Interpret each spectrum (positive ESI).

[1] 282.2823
Large, > 40 %	282.2820 [C18H36NO+ precursor]
Medium, 10–40 %	97.1022 [C7H13+]; 111.1180 [C8H15+]; 114.0925 [C6H12NO+]; 247.2445 [C18H31+]; 265.2554 [C18H33O+]
Small, ≤ 10 %	95.0866 [C7H11+]; 128.1083 [C7H14NO+]; 135.1181 [C10H15+]; 149.1340 [C11H17+]
Which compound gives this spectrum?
A weak lead: FA 18:1 amide, C18H35NO, [M+H]+. Estimated probability 0.53. Retention time: 5287 s.

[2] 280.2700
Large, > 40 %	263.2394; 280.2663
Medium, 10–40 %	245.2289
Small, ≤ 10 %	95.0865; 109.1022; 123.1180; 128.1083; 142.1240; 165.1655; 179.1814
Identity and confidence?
Formula: undetermined. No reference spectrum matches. Retention time: 5312 s.

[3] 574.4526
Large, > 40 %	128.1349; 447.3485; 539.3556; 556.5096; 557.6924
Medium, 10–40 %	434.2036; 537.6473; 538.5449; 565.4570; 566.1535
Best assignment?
Ion formula probably C35H60NO5+. This scan alone may not settle the call. Some main peaks are unassigned, so the spectrum may be mixed. Retention time: 5333 s.

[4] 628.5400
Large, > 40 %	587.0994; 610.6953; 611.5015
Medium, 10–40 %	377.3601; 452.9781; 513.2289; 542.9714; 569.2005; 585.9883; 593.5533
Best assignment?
Reads as inorganic or metal-containing ion. This scan alone may not settle the call. Estimated probability 0.78. Retention time: 5309 s.

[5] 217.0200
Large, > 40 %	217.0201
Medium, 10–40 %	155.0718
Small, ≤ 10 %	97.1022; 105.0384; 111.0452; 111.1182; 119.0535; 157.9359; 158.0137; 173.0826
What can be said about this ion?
Formula: undetermined. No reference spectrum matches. Retention time: 5333 s.

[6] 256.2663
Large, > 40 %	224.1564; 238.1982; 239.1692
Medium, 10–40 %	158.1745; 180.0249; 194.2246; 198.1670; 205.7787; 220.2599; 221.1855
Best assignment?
Ion formula probably C16H34NO+. Some main peaks are unassigned, so the spectrum may be mixed. Retention time: 5296 s.

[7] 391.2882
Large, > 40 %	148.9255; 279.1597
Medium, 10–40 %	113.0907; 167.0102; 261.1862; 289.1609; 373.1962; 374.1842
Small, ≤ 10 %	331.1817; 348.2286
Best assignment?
Ion formula probably C24H39O4+. Some main peaks are unassigned, so the spectrum may be mixed. Retention time: 5340 s.

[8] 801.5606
Large, > 40 %	219.1183 [C17H15+]
Medium, 10–40 %	728.4857 [C45H64N2O6+•]; 784.3949
Small, ≤ 10 %	203.2497; 504.0965; 545.5023; 560.0342; 616.3589; 765.1304; 783.1991
Annotation?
C48H73N4O6+; most likely C48H69N3O6 as [M+NH4]+. No structure assigned. This ion alone may not settle the call. Estimated probability 0.73. Retention time: 5319 s.

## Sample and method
Sample origin: Mus musculus
Mass spectrometer: LTQ Orbitrap Velos
Study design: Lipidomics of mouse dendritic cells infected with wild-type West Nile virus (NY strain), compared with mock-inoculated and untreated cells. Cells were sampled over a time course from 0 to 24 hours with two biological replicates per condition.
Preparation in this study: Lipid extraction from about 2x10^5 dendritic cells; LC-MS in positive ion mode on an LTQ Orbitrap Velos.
Method: lipidomics, positive mode, LTQ Orbitrap Velos
Treatment: West Nile virus wild type (WNV-NY)
Material: dendritic cells
Time: 4 h
Data set: Mouse dendritic cell lipidome response to wild-type West Nile virus (WNV-NY)
